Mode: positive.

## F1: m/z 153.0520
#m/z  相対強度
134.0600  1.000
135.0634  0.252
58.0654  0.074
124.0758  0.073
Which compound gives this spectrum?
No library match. Formula: undetermined. RT 0.6 min.

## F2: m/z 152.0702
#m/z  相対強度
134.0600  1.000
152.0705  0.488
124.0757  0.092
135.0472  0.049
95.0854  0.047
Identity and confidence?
Likely N-Methylanthranilic Acid, CNc1ccccc1C(=O)O (C8H9NO2, [M+H]+). RT 0.6 min.
Possible structures for C8H9NO2 [M+H]+ (probability): N-Methylanthranilic Acid, CNc1ccccc1C(=O)O (0.77); 1,3-dihydroindole-2,2-diol, OC1(O)Cc2ccccc2N1 (0.05); not listed (0.18)
Peak assignments: 152.0705 C8H10NO2+ precursor; 134.0600 C8H8NO+ loss of H2O; 124.0757 C7H10NO+ loss of CO

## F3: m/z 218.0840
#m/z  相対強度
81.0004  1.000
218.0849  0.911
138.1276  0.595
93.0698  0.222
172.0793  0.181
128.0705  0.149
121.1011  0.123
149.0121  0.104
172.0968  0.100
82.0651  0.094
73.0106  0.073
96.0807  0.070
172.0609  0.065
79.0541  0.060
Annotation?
Likely formula C9H15NO3S ([M+H]+, ion C9H16NO3S+). RT 0.7 min.
Peak assignments: 218.0849 C9H16NO3S+ precursor; 172.0968 C8H14NO3+ loss of CH2S; 172.0793 C8H14NOS+ loss of CH2O2; 138.1276 C9H16N+ loss of SO3; 128.0705 C6H10NO2+ loss of C3H6OS; 121.1011 C9H13+ loss of H3NO3S; 96.0807 C6H10N+; 93.0698 C7H9+; 82.0651 C5H8N+; 81.0004 CH5O2S+; 79.0541 C6H7+; 73.0106 C3H5S+

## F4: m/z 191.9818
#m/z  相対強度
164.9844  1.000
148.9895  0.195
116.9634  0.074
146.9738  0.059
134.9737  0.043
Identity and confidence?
Reads as inorganic or metal-containing ion. RT 0.9 min.

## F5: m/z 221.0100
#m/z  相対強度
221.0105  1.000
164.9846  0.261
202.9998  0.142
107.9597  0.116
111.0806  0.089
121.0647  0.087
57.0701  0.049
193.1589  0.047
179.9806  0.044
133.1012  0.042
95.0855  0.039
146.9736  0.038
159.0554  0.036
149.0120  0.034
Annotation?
Reads as iron adduct ion (FeC6H13O5+). RT 1.6 min.

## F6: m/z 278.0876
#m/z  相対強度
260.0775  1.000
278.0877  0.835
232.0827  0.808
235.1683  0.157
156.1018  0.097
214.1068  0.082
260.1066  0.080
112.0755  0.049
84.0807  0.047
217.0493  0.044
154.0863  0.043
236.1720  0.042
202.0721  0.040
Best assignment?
Tentative composition C11H12N5O4+. RT 2.2 min.
Peak assignments: 278.0877 C11H12N5O4+ precursor; 260.0775 C11H10N5O3+ loss of H2O; 232.0827 C10H10N5O2+ loss of CH2O2; 202.0721 C9H8N5O+ loss of C2H4O3; 154.0863 C8H12NO2+

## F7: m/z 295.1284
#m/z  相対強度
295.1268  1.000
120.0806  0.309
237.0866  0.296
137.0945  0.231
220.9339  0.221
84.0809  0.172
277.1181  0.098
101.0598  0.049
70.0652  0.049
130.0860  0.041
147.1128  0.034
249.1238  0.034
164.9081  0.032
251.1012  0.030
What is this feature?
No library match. Formula: undetermined. Mass differences fit H2O to 277.1181, CH2O2 to 249.1238. Small ions: 147.1128 C6H15N2O2+, 130.0860 C6H12NO2+, 120.0806 C8H10N+, 101.0598 C5H9O2+, 84.0809 C5H10N+, 70.0652 C4H8N+. Commonly read as 120.0806 (phenylalanine immonium), 84.0809 (lysine or pipecolate immonium), 70.0652 (proline immonium), though other structures fit. RT 2.3 min.

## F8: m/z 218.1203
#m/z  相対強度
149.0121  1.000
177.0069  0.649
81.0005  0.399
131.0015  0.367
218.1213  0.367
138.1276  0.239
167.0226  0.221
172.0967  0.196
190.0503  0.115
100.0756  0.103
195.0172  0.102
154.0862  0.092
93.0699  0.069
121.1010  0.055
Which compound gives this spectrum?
Tentative composition C10H20NO2S+. Much of the strong signal is not assigned to this ion. RT 2.5 min.

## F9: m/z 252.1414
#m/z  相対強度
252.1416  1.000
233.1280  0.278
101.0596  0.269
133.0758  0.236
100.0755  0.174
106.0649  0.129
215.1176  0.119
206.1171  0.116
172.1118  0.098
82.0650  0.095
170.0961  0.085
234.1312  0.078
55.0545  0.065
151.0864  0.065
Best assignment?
Tentative composition C13H19N2O3+. The selected precursor is its M+1 isotope peak. RT 2.7 min.

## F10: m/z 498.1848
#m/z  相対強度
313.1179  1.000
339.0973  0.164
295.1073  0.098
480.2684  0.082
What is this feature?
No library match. Ranked ion formulas (unconfirmed): C25H28N3O8+ (score 0.38, explains 77%). RT 3.0 min.

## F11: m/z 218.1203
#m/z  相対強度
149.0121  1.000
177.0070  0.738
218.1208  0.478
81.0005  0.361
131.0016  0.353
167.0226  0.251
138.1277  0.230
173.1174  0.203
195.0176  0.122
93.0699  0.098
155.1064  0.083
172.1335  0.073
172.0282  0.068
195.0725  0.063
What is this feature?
Tentative composition C10H20NO2S+. Much of the strong signal is not assigned to this ion. RT 3.0 min.

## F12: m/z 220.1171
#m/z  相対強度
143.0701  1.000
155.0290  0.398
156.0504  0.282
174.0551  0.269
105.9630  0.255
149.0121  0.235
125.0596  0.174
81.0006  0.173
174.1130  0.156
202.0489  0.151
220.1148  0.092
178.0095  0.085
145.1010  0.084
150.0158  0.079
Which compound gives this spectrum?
Likely formula C9H14O5 ([M+NH4]+, ion C9H18NO5+). RT 3.2 min.

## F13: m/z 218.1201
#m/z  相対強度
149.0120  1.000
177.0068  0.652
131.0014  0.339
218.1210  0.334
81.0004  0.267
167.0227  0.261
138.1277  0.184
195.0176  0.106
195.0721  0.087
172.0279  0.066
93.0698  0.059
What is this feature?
Tentative composition C10H20NO2S+. Much of the strong signal is not assigned to this ion. RT 3.4 min.

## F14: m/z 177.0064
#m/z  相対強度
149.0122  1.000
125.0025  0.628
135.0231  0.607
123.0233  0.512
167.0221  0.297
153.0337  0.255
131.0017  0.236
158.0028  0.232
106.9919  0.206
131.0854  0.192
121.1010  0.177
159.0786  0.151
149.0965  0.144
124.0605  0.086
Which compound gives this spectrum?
Reads as calcium adduct ion (CaC5H8NO2Na+). RT 3.4 min.

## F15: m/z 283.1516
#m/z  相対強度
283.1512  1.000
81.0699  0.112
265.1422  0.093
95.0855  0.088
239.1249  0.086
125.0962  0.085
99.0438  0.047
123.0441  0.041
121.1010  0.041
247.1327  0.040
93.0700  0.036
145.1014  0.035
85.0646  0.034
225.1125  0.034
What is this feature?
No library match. Formula: undetermined. Mass differences fit H2O to 265.1422. Small ions: 145.1014 C11H13+, 125.0962 C8H13O+, 121.1010 C9H13+, 99.0438 C5H7O2+, 95.0855 C7H11+, 93.0700 C7H9+, 85.0646 C5H9O+, 81.0699 C6H9+. RT 3.4 min.

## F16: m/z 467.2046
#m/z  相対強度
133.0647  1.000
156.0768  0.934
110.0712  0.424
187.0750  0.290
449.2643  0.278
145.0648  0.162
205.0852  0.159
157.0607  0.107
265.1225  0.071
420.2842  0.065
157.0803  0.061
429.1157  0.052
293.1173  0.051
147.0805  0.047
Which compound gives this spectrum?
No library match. Formula: undetermined. Small ions: 157.0607 C6H9N2O3+, 156.0768 C6H10N3O2+, 110.0712 C5H8N3+. Commonly read as 110.0712 (histidine immonium), though other structures fit. RT 3.8 min.

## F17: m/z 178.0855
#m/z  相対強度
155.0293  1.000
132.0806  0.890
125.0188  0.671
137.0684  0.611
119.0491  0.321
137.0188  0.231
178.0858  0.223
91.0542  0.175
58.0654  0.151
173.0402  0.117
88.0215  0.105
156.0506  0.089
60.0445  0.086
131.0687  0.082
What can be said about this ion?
Likely formula C10H11NO2 ([M+H]+, ion C10H12NO2+). RT 4.1 min.

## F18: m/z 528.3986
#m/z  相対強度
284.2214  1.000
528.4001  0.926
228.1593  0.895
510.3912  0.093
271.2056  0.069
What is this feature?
Likely formula C28H53N3O6 ([M+H]+, ion C28H54N3O6+). RT 4.5 min.
Peak assignments: 528.4001 C28H54N3O6+ precursor; 510.3912 C28H52N3O5+ loss of H2O; 284.2214 C16H30NO3+; 271.2056 C19H27O+; 228.1593 C12H22NO3+

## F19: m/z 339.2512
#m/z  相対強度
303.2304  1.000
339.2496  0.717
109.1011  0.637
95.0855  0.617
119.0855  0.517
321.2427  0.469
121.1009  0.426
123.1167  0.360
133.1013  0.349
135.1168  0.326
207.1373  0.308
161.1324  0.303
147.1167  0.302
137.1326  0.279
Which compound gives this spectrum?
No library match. Formula: undetermined. Mass differences fit H2O to 321.2427, 2 H2O to 303.2304. Small ions: 161.1324 C12H17+, 147.1167 C11H15+, 137.1326 C10H17+, 135.1168 C10H15+, 133.1013 C10H13+, 123.1167 C9H15+, 121.1009 C9H13+, 119.0855 C9H11+, 109.1011 C8H13+, 95.0855 C7H11+. RT 5.1 min.

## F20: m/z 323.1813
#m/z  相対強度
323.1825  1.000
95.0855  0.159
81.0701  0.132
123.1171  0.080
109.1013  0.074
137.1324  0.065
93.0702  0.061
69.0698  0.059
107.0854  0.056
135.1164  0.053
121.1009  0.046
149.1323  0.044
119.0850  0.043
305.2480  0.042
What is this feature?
Likely formula C16H28O5 ([M+Na]+, ion C16H28NaO5+). Another ion of the same compound would help confirm this. RT 5.2 min.
Peak assignments: 323.1825 C16H28NaO5+ precursor; 149.1323 C11H17+; 137.1324 C10H17+; 135.1164 C10H15+; 123.1171 C9H15+; 121.1009 C9H13+; 119.0850 C9H11+; 109.1013 C8H13+; 107.0854 C8H11+; 95.0855 C7H11+; 93.0702 C7H9+; 81.0701 C6H9+; 69.0698 C5H9+

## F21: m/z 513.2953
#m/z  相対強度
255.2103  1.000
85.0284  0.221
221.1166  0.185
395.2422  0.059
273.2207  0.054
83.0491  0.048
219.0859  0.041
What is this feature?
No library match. Ranked ion formulas (unconfirmed): C27H46O7P+ (score 0.54, explains 95%); C29H41N2O6+ (score 0.10, explains 92%). The first would be C27H45O7P as [M+H]+. If C27H46O7P+: peaks explained: 273.2207 C19H29O+, 255.2103 C19H27+, 221.1166 C13H17O3+, 85.0284 C4H5O2+, 83.0491 C5H7O+. RT 5.8 min.

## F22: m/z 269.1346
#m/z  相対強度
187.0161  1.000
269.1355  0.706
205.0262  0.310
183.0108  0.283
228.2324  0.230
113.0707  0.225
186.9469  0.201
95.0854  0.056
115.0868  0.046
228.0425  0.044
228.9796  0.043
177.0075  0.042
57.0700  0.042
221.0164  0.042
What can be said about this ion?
Tentative composition C12H22NaO5+. This spectrum alone may not be enough to confirm it. Much of the strong signal is not assigned to this ion. RT 6.0 min.

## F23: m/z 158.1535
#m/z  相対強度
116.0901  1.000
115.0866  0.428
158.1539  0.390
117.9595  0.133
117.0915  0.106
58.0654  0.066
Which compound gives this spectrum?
The ion is C9H20NO+. This scan alone may not settle the call. Much of the strong signal is not assigned to this ion. RT 8.0 min.

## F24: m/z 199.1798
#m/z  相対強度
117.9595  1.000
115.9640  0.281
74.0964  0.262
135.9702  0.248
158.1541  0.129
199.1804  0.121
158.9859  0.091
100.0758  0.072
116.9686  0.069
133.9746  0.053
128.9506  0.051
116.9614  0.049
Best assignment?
Likely formula C11H22N2O ([M+H]+, ion C11H23N2O+). Much of the strong signal is not assigned to this ion. RT 8.0 min.

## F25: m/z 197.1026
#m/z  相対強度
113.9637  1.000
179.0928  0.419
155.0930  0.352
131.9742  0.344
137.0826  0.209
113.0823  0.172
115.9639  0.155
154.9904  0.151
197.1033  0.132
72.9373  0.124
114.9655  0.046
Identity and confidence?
The ion is C8H13N4O2+. This scan alone may not settle the call. Much of the strong signal is not assigned to this ion. RT 8.6 min.

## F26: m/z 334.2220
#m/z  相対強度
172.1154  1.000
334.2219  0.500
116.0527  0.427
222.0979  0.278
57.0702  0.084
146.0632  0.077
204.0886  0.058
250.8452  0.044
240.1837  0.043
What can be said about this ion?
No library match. Ranked ion formulas (unconfirmed): C17H36NOS2+ (score 0.26, explains 76%). Small ions: 57.0702 C4H9+. RT 8.7 min.

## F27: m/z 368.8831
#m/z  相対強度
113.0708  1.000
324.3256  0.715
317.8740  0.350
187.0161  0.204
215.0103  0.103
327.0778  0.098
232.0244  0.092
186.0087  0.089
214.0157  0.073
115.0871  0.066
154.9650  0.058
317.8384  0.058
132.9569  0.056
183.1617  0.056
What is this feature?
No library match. Formula: undetermined. Small ions: 115.0871 C5H11N2O+, 113.0708 C5H9N2O+. RT 12.0 min.

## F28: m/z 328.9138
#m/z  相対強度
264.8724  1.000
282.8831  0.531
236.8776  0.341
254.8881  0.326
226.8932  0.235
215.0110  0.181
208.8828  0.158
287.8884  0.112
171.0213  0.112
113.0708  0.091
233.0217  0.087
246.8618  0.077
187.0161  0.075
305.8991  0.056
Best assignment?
Reads as inorganic or metal-containing ion. RT 12.0 min.

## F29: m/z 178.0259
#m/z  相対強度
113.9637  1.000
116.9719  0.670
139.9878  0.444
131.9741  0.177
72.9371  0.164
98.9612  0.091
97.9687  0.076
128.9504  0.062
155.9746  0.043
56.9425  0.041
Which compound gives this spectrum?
Reads as inorganic or metal-containing ion. RT 12.0 min.

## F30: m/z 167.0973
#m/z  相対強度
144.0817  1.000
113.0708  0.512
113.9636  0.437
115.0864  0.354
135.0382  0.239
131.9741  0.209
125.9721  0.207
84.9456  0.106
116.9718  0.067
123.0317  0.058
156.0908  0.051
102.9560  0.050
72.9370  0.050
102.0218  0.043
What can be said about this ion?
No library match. Formula: undetermined. RT 12.0 min.

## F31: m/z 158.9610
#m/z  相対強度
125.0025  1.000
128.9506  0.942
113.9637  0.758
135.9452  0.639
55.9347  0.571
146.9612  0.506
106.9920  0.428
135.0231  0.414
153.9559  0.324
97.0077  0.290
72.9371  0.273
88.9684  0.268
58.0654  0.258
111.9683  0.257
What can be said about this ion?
Reads as inorganic or metal-containing ion. RT 15.0 min.

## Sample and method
Source: Equus quagga boehmi
Instrument: Q Exactive
Extract: 50% methanol
Material: feces
Method: LC-MS/MS, Q Exactive, DDA
Dataset: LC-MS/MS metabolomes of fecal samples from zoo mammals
Tags: Feces
